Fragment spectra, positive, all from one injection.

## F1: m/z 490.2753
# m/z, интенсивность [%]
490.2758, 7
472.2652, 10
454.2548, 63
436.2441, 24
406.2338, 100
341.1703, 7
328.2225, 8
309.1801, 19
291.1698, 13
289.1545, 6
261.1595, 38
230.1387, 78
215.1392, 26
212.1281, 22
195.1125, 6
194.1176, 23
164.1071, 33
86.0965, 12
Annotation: C22H40N3O9+; most likely C22H39N3O9 as [M+H]+. No structure assigned. Confidence 0.79. It comes off at 115 s.
Fragment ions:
- 490.2758 = C22H40N3O9+ (precursor)
- 472.2652 = C22H38N3O8+ loss of H2O
- 454.2548 = C22H36N3O7+ loss of 2 H2O
- 436.2441 = C22H34N3O6+ loss of 3 H2O
- 406.2338 = C21H32N3O5+ loss of CH8O4
- 341.1703 = C16H25N2O6+
- 328.2225 = C16H30N3O4+
- 309.1801 = C16H25N2O4+
- 261.1595 = C15H21N2O2+
- 230.1387 = C11H20NO4+
- 215.1392 = C10H19N2O3+
- 212.1281 = C11H18NO3+
- 195.1125 = C10H15N2O2+
- 194.1176 = C11H16NO2+
- 164.1071 = C10H14NO+
- 86.0965 = C5H12N+

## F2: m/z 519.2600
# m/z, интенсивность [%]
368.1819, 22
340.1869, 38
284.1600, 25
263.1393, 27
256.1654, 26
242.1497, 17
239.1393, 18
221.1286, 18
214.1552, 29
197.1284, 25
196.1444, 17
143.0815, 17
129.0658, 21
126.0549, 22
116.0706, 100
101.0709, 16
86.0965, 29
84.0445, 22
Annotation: Ranked ion formulas (unconfirmed): C29H35N4O5+, score 0.16. By mass alone: 116.0706 C5H10NO2+, 101.0709 C4H9N2O+, 86.0965 C5H12N+, 84.0445 C4H6NO+. Often a marker: 86.0965 (leucine or isoleucine immonium), 84.0445 (glutamate or glutamine fragment); isomers are possible. It comes off at 111 s.

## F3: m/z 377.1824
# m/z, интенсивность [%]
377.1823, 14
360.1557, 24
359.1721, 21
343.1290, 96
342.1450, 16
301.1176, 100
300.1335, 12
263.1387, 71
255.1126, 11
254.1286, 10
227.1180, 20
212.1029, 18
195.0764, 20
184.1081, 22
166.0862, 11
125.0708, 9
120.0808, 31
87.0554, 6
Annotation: Tentatively Asn-Pro-Phe, NC(=O)CC(N)C(=O)N1CCCC1C(=O)NC(Cc1ccccc1)C(=O)O or a related isomer (C18H24N4O5, [M+H]+). Confidence 0.60. It comes off at 112 s.
Fragment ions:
- 377.1823 = C18H25N4O5+ (precursor)
- 360.1557 = C18H22N3O5+ loss of NH3
- 359.1721 = C18H23N4O4+ loss of H2O
- 342.1450 = C18H20N3O4+ loss of H2O + NH3
- 301.1176 = C16H17N2O4+ loss of C2H8N2O
- 300.1335 = C16H18N3O3+ loss of C2H7NO2
- 263.1387 = C14H19N2O3+
- 255.1126 = C15H15N2O2+
- 254.1286 = C15H16N3O+
- 227.1180 = C14H15N2O+
- 212.1029 = C9H14N3O3+
- 195.0764 = C9H11N2O3+
- 184.1081 = C8H14N3O2+
- 166.0862 = C9H12NO2+
- 125.0708 = C6H9N2O+
- 120.0808 = C8H10N+
- 87.0554 = C3H7N2O+
Chance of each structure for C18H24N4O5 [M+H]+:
- Asn-Pro-Phe, NC(=O)CC(N)C(=O)N1CCCC1C(=O)NC(Cc1ccccc1)C(=O)O: 0.60
- none of these: 0.40

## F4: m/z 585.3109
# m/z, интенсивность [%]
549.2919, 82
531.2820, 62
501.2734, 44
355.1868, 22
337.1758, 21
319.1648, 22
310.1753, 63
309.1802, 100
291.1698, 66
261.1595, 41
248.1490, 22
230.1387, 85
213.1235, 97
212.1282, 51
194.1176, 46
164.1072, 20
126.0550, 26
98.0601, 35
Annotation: C27H45N4O10+; most likely C27H44N4O10 as [M+H]+. No structure assigned. Confidence 0.88. It comes off at 110 s.
Fragment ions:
- 549.2919 = C27H41N4O8+ loss of 2 H2O
- 531.2820 = C27H39N4O7+ loss of 3 H2O
- 501.2734 = C26H37N4O6+ loss of CH8O4
- 355.1868 = C17H27N2O6+
- 337.1758 = C17H25N2O5+
- 319.1648 = C17H23N2O4+
- 310.1753 = C15H24N3O4+
- 309.1802 = C16H25N2O4+
- 291.1698 = C16H23N2O3+
- 261.1595 = C15H21N2O2+
- 248.1490 = C11H22NO5+
- 230.1387 = C11H20NO4+
- 213.1235 = C10H17N2O3+
- 212.1282 = C11H18NO3+
- 194.1176 = C11H16NO2+
- 164.1072 = C10H14NO+
- 126.0550 = C6H8NO2+
- 98.0601 = C5H8NO+
Chance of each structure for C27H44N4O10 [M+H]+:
- CC(C)CC(NCC(=O)C(O)C(O)C(O)CO)C(=O)N1CCCC1C(=O)N1CCCC1C(=O)N1CCCC1C(=O)O (in silico): 0.11
- CCC(C)C(NCC(=O)C(O)C(O)C(O)CO)C(=O)N1CCCC1C(=O)N1CCCC1C(=O)N1CCCC1C(=O)O (in silico): 0.03
- none of these: 0.86

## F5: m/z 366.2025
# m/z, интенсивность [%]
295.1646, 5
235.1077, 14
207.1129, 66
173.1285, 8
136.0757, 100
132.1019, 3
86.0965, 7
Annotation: Tentatively Ala-Tyr-Leu, CC(C)CC(NC(=O)C(Cc1ccc(O)cc1)NC(=O)C(C)N)C(=O)O or a related isomer (C18H27N3O5, [M+H]+). Confidence 0.52. It comes off at 121 s.
Fragment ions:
- 295.1646 = C15H23N2O4+ loss of C3H5NO
- 235.1077 = C12H15N2O3+
- 207.1129 = C11H15N2O2+
- 173.1285 = C8H17N2O2+
- 136.0757 = C8H10NO+
- 86.0965 = C5H12N+

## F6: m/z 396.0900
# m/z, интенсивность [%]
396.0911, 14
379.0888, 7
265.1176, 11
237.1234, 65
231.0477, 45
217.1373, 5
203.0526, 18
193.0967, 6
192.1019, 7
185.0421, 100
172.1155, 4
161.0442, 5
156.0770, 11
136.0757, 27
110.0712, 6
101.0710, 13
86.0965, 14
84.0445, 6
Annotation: C15H19NNaO10+; most likely C15H19NO10 as [M+Na]+. No structure assigned. Confidence 0.88. It comes off at 120 s.
Fragment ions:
- 396.0911 = C15H19NNaO10+ (precursor)
- 231.0477 = C7H12NaO7+
- 203.0526 = C6H12NaO6+
- 192.1019 = C11H14NO2+
- 185.0421 = C6H10NaO5+
- 161.0442 = C6H9O5+
- 136.0757 = C8H10NO+
- 86.0965 = C5H12N+
- 84.0445 = C4H6NO+
Chance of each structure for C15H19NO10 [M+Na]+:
- DIMBOA + O-Hex, COc1ccc2c(c1)OC(OC1OC(CO)C(O)C(O)C1O)C(=O)N2O: 0.30
- COc1ccc2c(c1)OC(O)C(=O)N2OC1OC(CO)C(O)C(O)C1O: 0.17
- COc1ccc2c(c1)ON(O)C(=O)C2OC1OC(CO)C(O)C(O)C1O: 0.06
- O=C1C(OC2OC(CO)C(O)C(O)C2O)Oc2cc(CO)ccc2N1O: 0.06
- none of these: 0.41

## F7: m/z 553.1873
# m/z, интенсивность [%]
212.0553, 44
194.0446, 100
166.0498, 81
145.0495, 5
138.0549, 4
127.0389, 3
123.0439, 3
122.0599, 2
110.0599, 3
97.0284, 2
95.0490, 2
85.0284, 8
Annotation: Tentatively DIBOA dihexose, COc1ccc2c(c1)OC(OC1OC(CO)C(O)C(OC3OC(CO)C(O)C(O)C3O)C1O)C(=O)N2O or a related isomer (C21H29NO15, [M+NH4]+). Confidence 0.53. It comes off at 108 s.
Fragment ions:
- 212.0553 = C9H10NO5+
- 194.0446 = C9H8NO4+
- 166.0498 = C8H8NO3+
- 145.0495 = C6H9O4+
- 85.0284 = C4H5O2+
Chance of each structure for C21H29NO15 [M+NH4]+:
- DIBOA dihexose, COc1ccc2c(c1)OC(OC1OC(CO)C(O)C(OC3OC(CO)C(O)C(O)C3O)C1O)C(=O)N2O: 0.26
- COc1ccc2c(c1)OC(OC1OC(CO)C(O)C(O)C1O)C(=O)N2OC1OC(CO)C(O)C(O)C1O: 0.13
- COc1ccc2c(c1)OC(OC1OC(COC3OC(CO)C(O)C(O)C3O)C(O)C(O)C1O)C(=O)N2O (in silico): 0.05
- COc1ccc2c(c1)OC(OC1OC(CO)C(OC3OC(CO)C(O)C(O)C3O)C(O)C1O)C(=O)N2O (in silico): 0.03
- DIMBOA + O-Hex-Hex, COc1ccc2c(c1)OC(OC1OC(CO)C(O)C(O)C1OC1OC(CO)C(O)C(O)C1O)C(=O)N2O (in silico): 0.03
- none of these: 0.50

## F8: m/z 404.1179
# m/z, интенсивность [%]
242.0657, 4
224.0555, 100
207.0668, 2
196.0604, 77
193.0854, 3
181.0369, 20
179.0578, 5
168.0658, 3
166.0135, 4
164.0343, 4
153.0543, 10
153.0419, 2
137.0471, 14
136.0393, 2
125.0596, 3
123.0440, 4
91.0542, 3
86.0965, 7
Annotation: Tentatively COc1ccc2c(c1OC)OC(OC1OC(CO)C(O)C(O)C1O)C(=O)N2O or a related isomer (C16H21NO11, [M+H]+). Confidence 0.58. It comes off at 121 s.
Fragment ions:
- 242.0657 = C10H12NO6+
- 224.0555 = C10H10NO5+
- 196.0604 = C9H10NO4+
- 181.0369 = C8H7NO4+•
- 153.0543 = C8H9O3+
- 137.0471 = C7H7NO2+•
- 86.0965 = C5H12N+
Chance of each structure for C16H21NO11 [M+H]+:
- COc1ccc2c(c1OC)OC(OC1OC(CO)C(O)C(O)C1O)C(=O)N2O: 0.58
- COc1cc2c(cc1OC)N(O)C(=O)C(OC1OC(CO)C(O)C(O)C1O)O2 (in silico): 0.03
- none of these: 0.39

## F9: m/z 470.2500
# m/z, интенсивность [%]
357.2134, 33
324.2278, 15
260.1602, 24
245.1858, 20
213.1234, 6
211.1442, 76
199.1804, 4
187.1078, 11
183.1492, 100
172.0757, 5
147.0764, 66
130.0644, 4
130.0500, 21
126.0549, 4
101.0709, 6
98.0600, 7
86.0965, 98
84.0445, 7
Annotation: Tentative composition C22H36N3O8+. This ion alone may not settle the call. Confidence 0.71. It comes off at 114 s.
Fragment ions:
- 357.2134 = C18H31NO6+•
- 324.2278 = C17H30N3O3+
- 260.1602 = C11H22N3O4+
- 245.1858 = C12H25N2O3+
- 213.1234 = C10H17N2O3+
- 211.1442 = C11H19N2O2+
- 187.1078 = C8H15N2O3+
- 183.1492 = C10H19N2O+
- 172.0757 = C11H10NO+
- 147.0764 = C5H11N2O3+
- 130.0644 = C9H8N+
- 130.0500 = C5H8NO3+
- 101.0709 = C4H9N2O+
- 98.0600 = C5H8NO+
- 86.0965 = C5H12N+
- 84.0445 = C4H6NO+

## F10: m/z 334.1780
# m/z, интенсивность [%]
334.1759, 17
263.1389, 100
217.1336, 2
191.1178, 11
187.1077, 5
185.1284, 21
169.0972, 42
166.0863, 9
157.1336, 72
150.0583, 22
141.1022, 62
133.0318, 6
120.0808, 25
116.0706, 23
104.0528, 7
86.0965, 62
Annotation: Tentatively Ala-Pro-Phe, CC(N)C(=O)N1CCCC1C(=O)NC(Cc1ccccc1)C(=O)O or a related isomer (C17H23N3O4, [M+H]+). This scan alone may not settle the call. Confidence 0.61. It comes off at 109 s.
Fragment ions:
- 334.1759 = C17H24N3O4+ (precursor)
- 263.1389 = C14H19N2O3+ loss of C3H5NO
- 191.1178 = C11H15N2O+
- 187.1077 = C8H15N2O3+
- 185.1284 = C9H17N2O2+
- 169.0972 = C8H13N2O2+
- 166.0863 = C9H12NO2+
- 157.1336 = C8H17N2O+
- 141.1022 = C7H13N2O+
- 120.0808 = C8H10N+
- 116.0706 = C5H10NO2+
- 86.0965 = C5H12N+
Chance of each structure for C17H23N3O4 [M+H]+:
- Ala-Pro-Phe, CC(N)C(=O)N1CCCC1C(=O)NC(Cc1ccccc1)C(=O)O: 0.61
- none of these: 0.39

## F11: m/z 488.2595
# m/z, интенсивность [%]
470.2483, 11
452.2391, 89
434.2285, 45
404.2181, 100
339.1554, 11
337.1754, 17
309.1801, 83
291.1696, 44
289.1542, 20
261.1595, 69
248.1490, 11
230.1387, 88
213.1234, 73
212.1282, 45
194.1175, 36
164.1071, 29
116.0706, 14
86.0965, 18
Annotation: C22H38N3O9+; most likely C22H37N3O9 as [M+H]+. No structure assigned. Confidence 0.85. It comes off at 109 s.
Fragment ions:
- 470.2483 = C22H36N3O8+ loss of H2O
- 452.2391 = C22H34N3O7+ loss of 2 H2O
- 434.2285 = C22H32N3O6+ loss of 3 H2O
- 404.2181 = C21H30N3O5+ loss of CH8O4
- 339.1554 = C16H23N2O6+
- 337.1754 = C17H25N2O5+
- 309.1801 = C16H25N2O4+
- 291.1696 = C16H23N2O3+
- 261.1595 = C15H21N2O2+
- 248.1490 = C11H22NO5+
- 230.1387 = C11H20NO4+
- 213.1234 = C10H17N2O3+
- 212.1282 = C11H18NO3+
- 194.1175 = C11H16NO2+
- 164.1071 = C10H14NO+
- 116.0706 = C5H10NO2+
- 86.0965 = C5H12N+
Chance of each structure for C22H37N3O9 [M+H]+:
- CC(C)CC(NCC(=O)C(O)C(O)C(O)CO)C(=O)N1CCCC1C(=O)N1CCCC1C(=O)O (in silico): 0.09
- CCC(C)C(NCC(=O)C(O)C(O)C(O)CO)C(=O)N1CCCC1C(=O)N1CCCC1C(=O)O (in silico): 0.05
- none of these: 0.86

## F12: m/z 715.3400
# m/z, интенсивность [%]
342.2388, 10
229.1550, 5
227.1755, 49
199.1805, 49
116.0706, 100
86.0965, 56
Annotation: By mass alone: 116.0706 C5H10NO2+, 86.0965 C5H12N+. Often a marker: 86.0965 (leucine or isoleucine immonium); isomers are possible. It comes off at 118 s.

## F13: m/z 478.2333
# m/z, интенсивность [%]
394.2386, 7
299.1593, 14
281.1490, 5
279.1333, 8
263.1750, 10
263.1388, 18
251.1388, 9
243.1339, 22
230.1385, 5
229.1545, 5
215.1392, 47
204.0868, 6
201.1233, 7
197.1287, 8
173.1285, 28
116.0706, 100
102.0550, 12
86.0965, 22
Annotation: Ranked ion formulas (unconfirmed): C27H32N3O5+, score 0.30. By mass alone: 116.0706 C5H10NO2+, 102.0550 C4H8NO2+, 86.0965 C5H12N+. Often a marker: 86.0965 (leucine or isoleucine immonium); isomers are possible. It comes off at 115 s.

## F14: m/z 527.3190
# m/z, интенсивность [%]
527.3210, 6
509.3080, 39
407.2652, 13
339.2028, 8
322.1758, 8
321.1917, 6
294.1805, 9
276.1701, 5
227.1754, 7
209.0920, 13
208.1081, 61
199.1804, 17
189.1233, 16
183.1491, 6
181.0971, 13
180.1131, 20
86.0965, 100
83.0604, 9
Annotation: C24H43N6O7+; most likely C24H42N6O7 as [M+H]+. No structure assigned. Confidence 0.83. It comes off at 120 s.
Fragment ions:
- 527.3210 = C24H43N6O7+ (precursor)
- 509.3080 = C24H41N6O6+ loss of H2O
- 407.2652 = C21H35N4O4+
- 339.2028 = C16H27N4O4+
- 322.1758 = C16H24N3O4+
- 294.1805 = C15H24N3O3+
- 276.1701 = C15H22N3O2+
- 227.1754 = C12H23N2O2+
- 209.0920 = C10H13N2O3+
- 208.1081 = C10H14N3O2+
- 199.1804 = C11H23N2O+
- 189.1233 = C8H17N2O3+
- 183.1491 = C10H19N2O+
- 181.0971 = C9H13N2O2+
- 180.1131 = C9H14N3O+
- 86.0965 = C5H12N+
- 83.0604 = C4H7N2+

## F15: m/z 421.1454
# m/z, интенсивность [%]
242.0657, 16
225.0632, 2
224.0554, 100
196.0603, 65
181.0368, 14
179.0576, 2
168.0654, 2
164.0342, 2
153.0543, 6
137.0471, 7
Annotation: Likely COc1ccc2c(c1OC)OC(OC1OC(CO)C(O)C(O)C1O)C(=O)N2O or a close isomer (C16H21NO11, [M+NH4]+). Confidence 0.72. It comes off at 120 s.
Fragment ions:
- 242.0657 = C10H12NO6+
- 224.0554 = C10H10NO5+
- 196.0603 = C9H10NO4+
- 181.0368 = C8H7NO4+•
- 153.0543 = C8H9O3+
Chance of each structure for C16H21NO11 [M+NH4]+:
- COc1ccc2c(c1OC)OC(OC1OC(CO)C(O)C(O)C1O)C(=O)N2O: 0.72
- none of these: 0.28

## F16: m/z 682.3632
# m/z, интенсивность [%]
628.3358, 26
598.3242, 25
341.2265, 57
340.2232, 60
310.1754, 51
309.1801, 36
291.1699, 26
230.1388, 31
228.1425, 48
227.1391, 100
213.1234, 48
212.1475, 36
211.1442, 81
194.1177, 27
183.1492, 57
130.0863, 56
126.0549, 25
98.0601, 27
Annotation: Unassigned. It comes off at 116 s.

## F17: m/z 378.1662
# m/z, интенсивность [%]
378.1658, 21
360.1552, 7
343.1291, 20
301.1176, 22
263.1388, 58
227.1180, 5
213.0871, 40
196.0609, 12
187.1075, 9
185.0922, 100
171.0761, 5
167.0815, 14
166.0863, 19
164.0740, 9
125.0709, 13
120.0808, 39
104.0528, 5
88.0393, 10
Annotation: Tentatively Asp-Pro-Phe, NC(CC(=O)O)C(=O)N1CCCC1C(=O)NC(Cc1ccccc1)C(=O)O or a related isomer (C18H23N3O6, [M+H]+). Confidence 0.54. It comes off at 118 s.
Fragment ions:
- 378.1658 = C18H24N3O6+ (precursor)
- 360.1552 = C18H22N3O5+ loss of H2O
- 343.1291 = C18H19N2O5+ loss of H2O + NH3
- 301.1176 = C16H17N2O4+ loss of C2H7NO2
- 263.1388 = C14H19N2O3+
- 227.1180 = C14H15N2O+
- 213.0871 = C9H13N2O4+
- 196.0609 = C9H10NO4+
- 187.1075 = C8H15N2O3+
- 185.0922 = C8H13N2O3+
- 171.0761 = C7H11N2O3+
- 167.0815 = C8H11N2O2+
- 166.0863 = C9H12NO2+
- 125.0709 = C6H9N2O+
- 120.0808 = C8H10N+
- 88.0393 = C3H6NO2+
Chance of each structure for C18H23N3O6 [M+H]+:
- Asp-Pro-Phe, NC(CC(=O)O)C(=O)N1CCCC1C(=O)NC(Cc1ccccc1)C(=O)O: 0.54
- none of these: 0.46

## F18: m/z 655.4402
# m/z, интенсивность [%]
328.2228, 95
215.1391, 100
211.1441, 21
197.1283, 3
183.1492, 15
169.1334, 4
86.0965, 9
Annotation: Tentative composition C32H59N6O8+. This ion alone may not settle the call. Confidence 0.65. It comes off at 115 s.
Fragment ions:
- 328.2228 = C16H30N3O4+
- 215.1391 = C10H19N2O3+
- 211.1441 = C11H19N2O2+
- 183.1492 = C10H19N2O+
- 86.0965 = C5H12N+

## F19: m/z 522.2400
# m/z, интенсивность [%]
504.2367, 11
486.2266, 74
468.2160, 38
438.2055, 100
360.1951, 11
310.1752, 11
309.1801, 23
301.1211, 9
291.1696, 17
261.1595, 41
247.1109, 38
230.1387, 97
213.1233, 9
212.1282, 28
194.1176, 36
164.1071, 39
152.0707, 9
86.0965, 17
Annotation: By mass alone: 86.0965 C5H12N+. Often a marker: 86.0965 (leucine or isoleucine immonium); isomers are possible. It comes off at 117 s.

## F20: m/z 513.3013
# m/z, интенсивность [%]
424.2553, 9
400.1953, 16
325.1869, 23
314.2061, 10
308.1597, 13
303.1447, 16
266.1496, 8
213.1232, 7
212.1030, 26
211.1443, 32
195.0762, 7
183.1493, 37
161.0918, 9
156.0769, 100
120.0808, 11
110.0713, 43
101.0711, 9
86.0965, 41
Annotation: C23H41N6O7+; most likely C23H40N6O7 as [M+H]+. No structure assigned. This scan alone may not settle the call. Confidence 0.78. It comes off at 118 s.
Fragment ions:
- 424.2553 = C20H34N5O5+ loss of C3H7NO2
- 325.1869 = C15H25N4O4+
- 308.1597 = C15H22N3O4+
- 303.1447 = C14H23O7+
- 266.1496 = C13H20N3O3+
- 213.1232 = C10H17N2O3+
- 212.1030 = C9H14N3O3+
- 211.1443 = C11H19N2O2+
- 195.0762 = C9H11N2O3+
- 183.1493 = C10H19N2O+
- 161.0918 = C6H13N2O3+
- 156.0769 = C6H10N3O2+
- 120.0808 = C8H10N+
- 110.0713 = C5H8N3+
- 101.0711 = C4H9N2O+
- 86.0965 = C5H12N+

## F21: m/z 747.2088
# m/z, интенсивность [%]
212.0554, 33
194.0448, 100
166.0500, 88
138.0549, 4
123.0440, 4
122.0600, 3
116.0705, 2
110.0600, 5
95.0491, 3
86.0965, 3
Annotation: Tentative composition C30H39N2O20+. Confidence 0.88. It comes off at 119 s.
Fragment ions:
- 212.0554 = C9H10NO5+
- 194.0448 = C9H8NO4+
- 166.0500 = C8H8NO3+
- 110.0600 = C6H8NO+
Chance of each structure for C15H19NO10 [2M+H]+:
- DIMBOA + O-Hex, COc1ccc2c(c1)OC(OC1OC(CO)C(O)C(O)C1O)C(=O)N2O: 0.30
- none of these: 0.70

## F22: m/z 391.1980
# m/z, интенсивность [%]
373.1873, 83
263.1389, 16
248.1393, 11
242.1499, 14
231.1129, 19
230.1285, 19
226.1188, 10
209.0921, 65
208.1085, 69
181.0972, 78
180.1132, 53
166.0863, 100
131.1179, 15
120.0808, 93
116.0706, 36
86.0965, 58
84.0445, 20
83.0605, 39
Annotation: Tentatively Gln-Pro-Phe, NC(=O)CCC(N)C(=O)N1CCCC1C(=O)NC(Cc1ccccc1)C(=O)O or a related isomer (C19H26N4O5, [M+H]+). Confidence 0.51. It comes off at 110 s.
Fragment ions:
- 373.1873 = C19H25N4O4+ loss of H2O
- 263.1389 = C14H19N2O3+
- 248.1393 = C13H18N3O2+
- 242.1499 = C11H20N3O3+
- 231.1129 = C13H15N2O2+
- 230.1285 = C13H16N3O+
- 226.1188 = C10H16N3O3+
- 209.0921 = C10H13N2O3+
- 208.1085 = C10H14N3O2+
- 181.0972 = C9H13N2O2+
- 180.1132 = C9H14N3O+
- 166.0863 = C9H12NO2+
- 131.1179 = C6H15N2O+
- 120.0808 = C8H10N+
- 116.0706 = C5H10NO2+
- 86.0965 = C5H12N+
- 84.0445 = C4H6NO+
- 83.0605 = C4H7N2+
Chance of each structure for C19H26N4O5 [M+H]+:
- Gln-Phe-Pro, NC(=O)CCC(N)C(=O)NC(Cc1ccccc1)C(=O)N1CCCC1C(=O)O: 0.11
- Gln-Pro-Phe, NC(=O)CCC(N)C(=O)N1CCCC1C(=O)NC(Cc1ccccc1)C(=O)O: 0.06
- none of these: 0.83

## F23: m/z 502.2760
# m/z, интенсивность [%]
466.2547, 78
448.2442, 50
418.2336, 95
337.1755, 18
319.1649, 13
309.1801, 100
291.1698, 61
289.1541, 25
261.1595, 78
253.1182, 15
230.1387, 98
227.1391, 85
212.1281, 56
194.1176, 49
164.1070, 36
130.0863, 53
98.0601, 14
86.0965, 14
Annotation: Tentative composition C23H40N3O9+. Confidence 0.65. It comes off at 117 s.
Fragment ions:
- 466.2547 = C23H36N3O7+ loss of 2 H2O
- 448.2442 = C23H34N3O6+ loss of 3 H2O
- 418.2336 = C22H32N3O5+ loss of CH8O4
- 337.1755 = C17H25N2O5+
- 309.1801 = C16H25N2O4+
- 291.1698 = C16H23N2O3+
- 261.1595 = C15H21N2O2+
- 253.1182 = C12H17N2O4+
- 230.1387 = C11H20NO4+
- 227.1391 = C11H19N2O3+
- 212.1281 = C11H18NO3+
- 194.1176 = C11H16NO2+
- 164.1070 = C10H14NO+
- 130.0863 = C6H12NO2+
- 98.0601 = C5H8NO+
- 86.0965 = C5H12N+

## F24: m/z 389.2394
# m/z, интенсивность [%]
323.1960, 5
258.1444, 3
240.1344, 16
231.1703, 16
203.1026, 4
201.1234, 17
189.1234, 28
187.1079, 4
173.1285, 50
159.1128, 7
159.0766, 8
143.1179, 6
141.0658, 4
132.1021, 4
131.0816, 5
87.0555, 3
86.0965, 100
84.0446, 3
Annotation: C17H33N4O6+; most likely C17H32N4O6 as [M+H]+. No structure assigned. Confidence 0.89. It comes off at 112 s.
Fragment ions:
- 240.1344 = C11H18N3O3+
- 231.1703 = C11H23N2O3+
- 201.1234 = C9H17N2O3+
- 189.1234 = C8H17N2O3+
- 187.1079 = C8H15N2O3+
- 173.1285 = C8H17N2O2+
- 159.1128 = C7H15N2O2+
- 159.0766 = C6H11N2O3+
- 143.1179 = C7H15N2O+
- 131.0816 = C5H11N2O2+
- 86.0965 = C5H12N+

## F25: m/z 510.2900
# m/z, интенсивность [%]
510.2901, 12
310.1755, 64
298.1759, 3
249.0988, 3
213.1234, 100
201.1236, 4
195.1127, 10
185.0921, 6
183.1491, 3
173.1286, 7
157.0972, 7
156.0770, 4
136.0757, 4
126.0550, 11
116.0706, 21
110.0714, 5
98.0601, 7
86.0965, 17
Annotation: By mass alone: 116.0706 C5H10NO2+, 86.0965 C5H12N+. Often a marker: 86.0965 (leucine or isoleucine immonium); isomers are possible. It comes off at 106 s.

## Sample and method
Sample origin: Zea mays
Acquired on: Q-Exactive
Preparation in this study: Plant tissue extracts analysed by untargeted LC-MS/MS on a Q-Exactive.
Run details: time: time point T2; treatment: uninoculated control; material: seed
Study: Corn Time Laps II
Keywords: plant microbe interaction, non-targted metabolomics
